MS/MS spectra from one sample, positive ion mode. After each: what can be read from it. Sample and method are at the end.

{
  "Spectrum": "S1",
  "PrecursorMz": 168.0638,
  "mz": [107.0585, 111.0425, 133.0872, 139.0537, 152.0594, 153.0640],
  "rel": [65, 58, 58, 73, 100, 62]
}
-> Best ion formula, uncertain: C8H10NO3+. This ion alone may not settle the call. Much of the strong signal is not assigned to this ion. It comes off at 1.5 min. Energy setting: 15.

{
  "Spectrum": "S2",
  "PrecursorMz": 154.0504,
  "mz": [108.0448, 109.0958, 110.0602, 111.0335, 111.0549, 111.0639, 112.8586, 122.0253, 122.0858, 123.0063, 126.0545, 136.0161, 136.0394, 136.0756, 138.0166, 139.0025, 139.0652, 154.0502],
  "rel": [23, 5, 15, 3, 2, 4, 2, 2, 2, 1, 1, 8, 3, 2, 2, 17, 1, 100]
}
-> Losses from the precursor: H2O to 136.0394, CO2 to 110.0602, CH2O2 to 108.0448. Tentatively 1-Methyl-6-oxo-1,6-dihydropyridine-3-carboxylic acid, Cn1cc(C(=O)O)ccc1=O or a related isomer (C7H7NO3, [M+H]+). Likely class: Pyridines and derivatives. This scan alone may not settle the call. It comes off at 1.7 min. Energy setting: 15.
Chance of each structure for C7H7NO3 [M+H]+: 1-Methyl-6-oxo-1,6-dihydropyridine-3-carboxylic acid, Cn1cc(C(=O)O)ccc1=O, p=0.44; none of these, p=0.56

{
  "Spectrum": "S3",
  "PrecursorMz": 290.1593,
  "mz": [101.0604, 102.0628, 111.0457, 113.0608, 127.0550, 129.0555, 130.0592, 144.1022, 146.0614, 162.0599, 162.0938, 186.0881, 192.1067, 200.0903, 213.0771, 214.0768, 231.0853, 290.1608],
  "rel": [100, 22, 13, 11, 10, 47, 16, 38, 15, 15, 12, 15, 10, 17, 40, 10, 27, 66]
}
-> Losses from the precursor: C3H9N to 231.0853, C6H10O4 to 144.1022. Best ion formula, uncertain: C13H24NO6+. This scan alone may not settle the call. It comes off at 1.8 min. Energy setting: 15.

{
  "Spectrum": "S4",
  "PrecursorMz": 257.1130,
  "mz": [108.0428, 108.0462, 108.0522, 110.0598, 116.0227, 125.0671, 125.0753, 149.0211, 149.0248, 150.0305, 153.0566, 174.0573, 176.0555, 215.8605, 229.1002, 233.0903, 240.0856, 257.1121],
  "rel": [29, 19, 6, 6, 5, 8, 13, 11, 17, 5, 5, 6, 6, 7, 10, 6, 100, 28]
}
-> Losses from the precursor: NH3 to 240.0856. Best ion formula, uncertain: C11H17N2O5+. This scan alone may not settle the call. It comes off at 1.6 min. Energy setting: 15.
Chance of each structure for C11H16N2O5 [M+H]+: 1-(beta-Ribofuranosyl)-1,4-dihydronicotinamide, NC(=O)C1=CN(C2OC(CO)C(O)C2O)C=CC1, p=0.27; NC(=O)C1=CN(C2OC(CO)C(O)C2O)CC=C1, p=0.04; NC(=O)C1=CC=CN(C2OC(CO)C(O)C2O)C1, p=0.03; none of these, p=0.66

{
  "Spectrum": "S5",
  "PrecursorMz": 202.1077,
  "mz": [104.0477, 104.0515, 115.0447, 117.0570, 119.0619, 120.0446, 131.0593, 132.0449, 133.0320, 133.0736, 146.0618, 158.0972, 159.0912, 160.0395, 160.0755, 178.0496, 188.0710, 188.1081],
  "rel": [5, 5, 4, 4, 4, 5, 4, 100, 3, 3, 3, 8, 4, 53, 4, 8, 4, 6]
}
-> Best ion formula, uncertain: C9H16NO4+. This ion alone may not settle the call. It comes off at 1.9 min. Energy setting: 15.

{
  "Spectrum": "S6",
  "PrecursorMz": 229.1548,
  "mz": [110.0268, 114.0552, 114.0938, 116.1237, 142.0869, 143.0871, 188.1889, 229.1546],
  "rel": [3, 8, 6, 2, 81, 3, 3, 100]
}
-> Tentatively Tmap, CC(C(=O)N1CCCC1C(=O)[O-])[N+](C)(C)C (C11H20N2O3, [M+H]+). This scan alone may not settle the call. It comes off at 1.5 min. Energy setting: 15.
Chance of each structure for C11H20N2O3 [M+H]+: Tmap, CC(C(=O)N1CCCC1C(=O)[O-])[N+](C)(C)C, p=0.67; none of these, p=0.33

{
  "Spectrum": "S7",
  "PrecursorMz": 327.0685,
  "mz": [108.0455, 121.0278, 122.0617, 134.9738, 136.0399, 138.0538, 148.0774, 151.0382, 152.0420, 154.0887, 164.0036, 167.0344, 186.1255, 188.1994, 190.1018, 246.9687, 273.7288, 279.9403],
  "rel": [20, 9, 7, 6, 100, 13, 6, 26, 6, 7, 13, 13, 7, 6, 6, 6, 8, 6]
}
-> Losses from the precursor: C6H8O6 to 151.0382. Best ion formula, uncertain: C12H16NaO9+. The call may need more than this one scan. Much of the strong signal is not assigned to this ion. It comes off at 1.9 min. Energy setting: 15.

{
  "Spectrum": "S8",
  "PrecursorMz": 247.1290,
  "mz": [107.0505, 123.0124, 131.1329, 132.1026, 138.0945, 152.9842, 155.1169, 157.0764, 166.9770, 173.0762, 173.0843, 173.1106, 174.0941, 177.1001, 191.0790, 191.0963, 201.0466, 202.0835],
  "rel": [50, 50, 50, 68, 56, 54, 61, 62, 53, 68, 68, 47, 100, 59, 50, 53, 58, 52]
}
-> Best ion formula, uncertain: C10H19N2O5+. This scan alone may not settle the call. Much of the strong signal is not assigned to this ion. It comes off at 2.0 min. Energy setting: 15.

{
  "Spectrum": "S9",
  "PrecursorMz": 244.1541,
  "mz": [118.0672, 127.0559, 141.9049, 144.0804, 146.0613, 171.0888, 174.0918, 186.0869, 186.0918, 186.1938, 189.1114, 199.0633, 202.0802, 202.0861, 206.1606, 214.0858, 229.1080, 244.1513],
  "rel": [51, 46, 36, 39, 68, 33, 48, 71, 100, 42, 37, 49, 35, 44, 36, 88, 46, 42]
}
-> Best ion formula, uncertain: C12H22NO4+. This scan alone may not settle the call. Much of the strong signal is not assigned to this ion. It comes off at 2.1 min. Energy setting: 15.

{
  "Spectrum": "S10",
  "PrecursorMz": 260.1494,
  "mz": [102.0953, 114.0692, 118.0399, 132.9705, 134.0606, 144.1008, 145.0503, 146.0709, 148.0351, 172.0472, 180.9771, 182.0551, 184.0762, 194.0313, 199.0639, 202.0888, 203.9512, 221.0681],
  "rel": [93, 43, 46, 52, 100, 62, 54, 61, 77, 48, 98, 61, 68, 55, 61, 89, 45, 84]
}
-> No formula scored well. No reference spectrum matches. It comes off at 1.6 min. Energy setting: 15.

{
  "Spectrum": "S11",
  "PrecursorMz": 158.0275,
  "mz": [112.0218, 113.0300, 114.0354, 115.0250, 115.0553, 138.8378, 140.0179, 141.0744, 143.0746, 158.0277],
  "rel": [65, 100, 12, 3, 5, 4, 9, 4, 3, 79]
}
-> Losses from the precursor: CH2O2 to 112.0218. C6H8NO2S+; most likely C6H7NO2S as [M+H]+. No structure assigned. This scan alone may not settle the call. It comes off at 1.9 min. Energy setting: 15.
Chance of each structure for C6H7NO2S [M+H]+: Cc1ncsc1CC(=O)O, p=0.16; none of these, p=0.84

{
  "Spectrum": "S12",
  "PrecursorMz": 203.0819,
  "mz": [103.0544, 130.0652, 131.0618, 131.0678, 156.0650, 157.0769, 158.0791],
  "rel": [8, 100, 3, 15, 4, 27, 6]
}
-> Losses from the precursor: CH2O2 to 157.0769. C11H11N2O2+; most likely C11H10N2O2 as [M+H]+. No structure assigned. This scan alone may not settle the call. It comes off at 1.6 min. Energy setting: 15.

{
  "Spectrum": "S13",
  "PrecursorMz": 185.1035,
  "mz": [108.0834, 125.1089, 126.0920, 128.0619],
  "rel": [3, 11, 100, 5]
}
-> Best ion formula, uncertain: C7H13N4O2+. This scan alone may not settle the call. It comes off at 1.9 min. Energy setting: 15.

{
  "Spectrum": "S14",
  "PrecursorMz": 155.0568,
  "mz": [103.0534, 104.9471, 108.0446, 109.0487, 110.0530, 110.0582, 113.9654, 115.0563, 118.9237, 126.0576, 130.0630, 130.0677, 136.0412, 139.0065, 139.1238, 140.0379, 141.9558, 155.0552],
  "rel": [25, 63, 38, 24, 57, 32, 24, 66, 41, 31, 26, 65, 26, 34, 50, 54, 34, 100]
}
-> Best ion formula, uncertain: C5H7N4O2+. May be an in-source fragment. Much of the strong signal is not assigned to this ion. It comes off at 1.6 min. Energy setting: 15.

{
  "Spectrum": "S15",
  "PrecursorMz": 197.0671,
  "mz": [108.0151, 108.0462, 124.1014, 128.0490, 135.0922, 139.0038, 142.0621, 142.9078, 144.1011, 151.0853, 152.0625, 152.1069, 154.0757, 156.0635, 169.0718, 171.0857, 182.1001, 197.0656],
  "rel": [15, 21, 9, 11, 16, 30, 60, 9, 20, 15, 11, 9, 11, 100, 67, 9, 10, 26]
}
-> Losses from the precursor: CO to 169.0718. Tentatively 1,3-dimethyluric acid, Cn1c(=O)c2[nH]c(=O)[nH]c2n(C)c1=O (C7H8N4O3, [M+H]+). This scan alone may not settle the call. It comes off at 1.7 min. Energy setting: 15.
Chance of each structure for C7H8N4O3 [M+H]+: 1,3-dimethyluric acid, Cn1c(=O)c2[nH]c(=O)[nH]c2n(C)c1=O, p=0.53; 1,9-dimethyluric acid, Cn1c(=O)[nH]c2c([nH]c(=O)n2C)c1=O, p=0.09; 1,7-dimethyluric acid, Cn1c(=O)[nH]c2[nH]c(=O)n(C)c2c1=O, p=0.03; none of these, p=0.35

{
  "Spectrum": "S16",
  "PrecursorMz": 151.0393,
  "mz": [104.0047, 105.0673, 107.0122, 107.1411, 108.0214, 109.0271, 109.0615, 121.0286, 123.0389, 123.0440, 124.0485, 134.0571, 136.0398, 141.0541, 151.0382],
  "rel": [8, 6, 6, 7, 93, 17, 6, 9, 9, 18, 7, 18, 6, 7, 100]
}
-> Losses from the precursor: CO to 123.0440. Best ion formula, uncertain: C8H7O3+. It comes off at 2.0 min. Energy setting: 15.
Chance of each structure for C8H6O3 [M+H]+: 4-ethynyl-2,5-dihydroxycyclohexa-2,4-dien-1-one, C#CC1=C(O)CC(=O)C(O)=C1, p=0.17; 2-acetyl-4-methyl-3-oxabicyclo[3.1.0]hexa-1,4-dien-6-one, CC(=O)c1oc(C)c2c(=O)c12, p=0.13; 4-oxatricyclo[5.1.1.02,6]non-1(8)-ene-3,5-dione, O=C1OC(=O)C2C3C=C(C3)C12, p=0.10; none of these, p=0.60

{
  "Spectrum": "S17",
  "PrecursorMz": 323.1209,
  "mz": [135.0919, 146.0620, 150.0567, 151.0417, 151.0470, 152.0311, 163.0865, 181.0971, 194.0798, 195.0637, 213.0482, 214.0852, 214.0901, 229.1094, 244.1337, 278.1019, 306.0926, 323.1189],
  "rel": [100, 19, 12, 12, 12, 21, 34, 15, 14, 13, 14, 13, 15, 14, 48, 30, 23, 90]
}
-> Losses from the precursor: CH3NO to 278.1019, C5H7NO3 to 194.0798. Best ion formula, uncertain: C13H20N2NaO6+. The call may need more than this one scan. It comes off at 2.0 min. Energy setting: 15.

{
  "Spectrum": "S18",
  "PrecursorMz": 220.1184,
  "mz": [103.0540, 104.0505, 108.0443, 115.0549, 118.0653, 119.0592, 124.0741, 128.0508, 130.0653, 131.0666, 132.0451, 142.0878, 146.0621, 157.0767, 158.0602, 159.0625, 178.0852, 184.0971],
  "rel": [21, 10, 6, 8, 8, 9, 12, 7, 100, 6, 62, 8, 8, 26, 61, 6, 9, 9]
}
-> Likely pantothenic acid, CC(C)(CO)C(O)C(=O)NCCC(=O)O (C9H17NO5, [M+H]+). It comes off at 1.8 min. Energy setting: 15.
Chance of each structure for C9H17NO5 [M+H]+: pantothenic acid, CC(C)(CO)C(O)C(=O)NCCC(=O)O, p=0.77; 3-[(2,4-dihydroxy-4-methylpentanoyl)amino]propanoic acid, CC(C)(O)CC(O)C(=O)NCCC(=O)O, p=0.03; none of these, p=0.20

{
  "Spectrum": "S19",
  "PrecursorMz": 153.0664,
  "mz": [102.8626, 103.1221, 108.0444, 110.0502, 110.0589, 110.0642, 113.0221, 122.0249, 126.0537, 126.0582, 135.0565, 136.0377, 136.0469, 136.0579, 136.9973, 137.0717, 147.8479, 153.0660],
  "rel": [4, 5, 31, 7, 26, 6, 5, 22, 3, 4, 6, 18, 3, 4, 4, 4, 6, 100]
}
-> Losses from the precursor: H2O to 135.0565, CH5N to 122.0249, CH3NO to 108.0444. C7H9N2O2+; most likely C7H8N2O2 as [M+H]+. No structure assigned. It comes off at 1.5 min. Energy setting: 15.
Chance of each structure for C7H8N2O2 [M+H]+: N1-Methyl-2-pyridone-5-carboxamide, Cn1cc(C(N)=O)ccc1=O, p=0.34; NC(=O)C1=CC=CC1=C(N)O, p=0.06; none of these, p=0.60

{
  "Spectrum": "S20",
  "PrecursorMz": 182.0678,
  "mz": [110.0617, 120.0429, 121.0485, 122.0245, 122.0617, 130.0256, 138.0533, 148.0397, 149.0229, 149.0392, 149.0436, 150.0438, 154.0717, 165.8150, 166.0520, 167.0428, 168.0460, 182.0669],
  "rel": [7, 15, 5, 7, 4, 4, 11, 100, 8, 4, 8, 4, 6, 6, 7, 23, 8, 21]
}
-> Ion formula C6H8N5O2+; adduct and structure open. This scan alone may not settle the call. Much of the strong signal is not assigned to this ion. It comes off at 1.5 min. Energy setting: 15.

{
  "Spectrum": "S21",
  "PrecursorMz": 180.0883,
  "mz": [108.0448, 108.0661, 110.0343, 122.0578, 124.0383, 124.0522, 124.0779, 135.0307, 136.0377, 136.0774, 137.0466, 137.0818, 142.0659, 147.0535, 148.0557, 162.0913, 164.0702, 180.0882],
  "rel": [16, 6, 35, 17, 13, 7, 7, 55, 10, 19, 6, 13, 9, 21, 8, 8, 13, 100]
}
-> Losses from the precursor: HNCO to 137.0818, C2H7N to 135.0307. C7H10N5O+; most likely C7H9N5O as [M+H]+. No structure assigned. This scan alone may not settle the call. It comes off at 1.7 min. Energy setting: 15.
Chance of each structure for C7H9N5O [M+H]+: CN(C)c1nc2nc[nH]c2c(=O)[nH]1, p=0.23; 8-(dimethylamino)-3,7-dihydropurin-2-one, CN(C)c1nc2[nH]c(=O)ncc2[nH]1, p=0.03; none of these, p=0.74

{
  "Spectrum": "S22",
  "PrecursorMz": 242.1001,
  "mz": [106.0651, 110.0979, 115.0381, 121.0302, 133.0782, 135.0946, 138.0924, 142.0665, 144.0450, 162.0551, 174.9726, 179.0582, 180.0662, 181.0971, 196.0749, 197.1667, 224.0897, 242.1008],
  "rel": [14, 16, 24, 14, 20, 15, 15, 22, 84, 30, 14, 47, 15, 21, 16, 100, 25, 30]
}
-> Losses from the precursor: H2O to 224.0897. Ion formula C9H17NNaO5+; adduct and structure open. This ion alone may not settle the call. It comes off at 1.8 min. Energy setting: 15.

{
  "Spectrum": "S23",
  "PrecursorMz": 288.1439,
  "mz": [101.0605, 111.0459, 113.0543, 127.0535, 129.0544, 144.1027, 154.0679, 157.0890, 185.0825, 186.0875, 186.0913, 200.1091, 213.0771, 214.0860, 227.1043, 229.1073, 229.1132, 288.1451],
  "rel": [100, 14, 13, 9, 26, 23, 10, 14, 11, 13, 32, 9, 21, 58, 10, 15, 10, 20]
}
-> Tentative formulas, best first: C13H22NO6+ (score 0.68, explains 70%). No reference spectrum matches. It comes off at 1.8 min. Energy setting: 15.

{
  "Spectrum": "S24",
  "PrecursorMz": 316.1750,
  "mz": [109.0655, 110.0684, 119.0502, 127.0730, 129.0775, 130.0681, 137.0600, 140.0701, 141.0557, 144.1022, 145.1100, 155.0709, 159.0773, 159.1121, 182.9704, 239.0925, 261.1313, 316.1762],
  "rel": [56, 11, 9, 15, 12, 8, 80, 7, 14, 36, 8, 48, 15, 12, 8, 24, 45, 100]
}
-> A weak lead: CAR 8:2;O2, C15H25NO6, [M+H]+. It comes off at 2.0 min. Energy setting: 15.

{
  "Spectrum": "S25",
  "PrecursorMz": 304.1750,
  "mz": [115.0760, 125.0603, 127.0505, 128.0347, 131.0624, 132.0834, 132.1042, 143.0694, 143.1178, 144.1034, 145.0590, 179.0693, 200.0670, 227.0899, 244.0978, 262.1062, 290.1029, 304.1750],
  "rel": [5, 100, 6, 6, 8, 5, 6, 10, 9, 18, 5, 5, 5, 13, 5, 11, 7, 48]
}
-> C14H26NO6+; most likely C14H25NO6 as [M+H]+. No structure assigned. It comes off at 2.0 min. Energy setting: 15.

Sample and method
Mass spectrometer: Waters SYNAPT G2-S
